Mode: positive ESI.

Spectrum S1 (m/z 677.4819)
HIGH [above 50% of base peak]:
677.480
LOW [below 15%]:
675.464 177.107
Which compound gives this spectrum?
Composition C34H70NaO11+; not identified further. This ion alone may not settle the call. RT = 555 s

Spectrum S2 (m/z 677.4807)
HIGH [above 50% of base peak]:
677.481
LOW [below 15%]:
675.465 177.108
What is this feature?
Ion formula probably C34H70NaO11+. This ion alone may not settle the call. RT = 552 s

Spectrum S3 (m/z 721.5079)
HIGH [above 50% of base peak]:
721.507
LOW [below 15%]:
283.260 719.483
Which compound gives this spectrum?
C36H74NaO12+; most likely C36H74O12 as [M+Na]+. No structure assigned. This ion alone may not settle the call. (p = 0.80). RT = 553 s.
Annotated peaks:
m/z 721.507 C36H74NaO12+ (precursor)
m/z 283.260 C18H35O2+

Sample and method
Organism listed for the study: Homo sapiens
Mass spectrometer: maXis
Health: no asthma
Material: child mattress dust
Project: Mattress Dust
Keywords: asthma
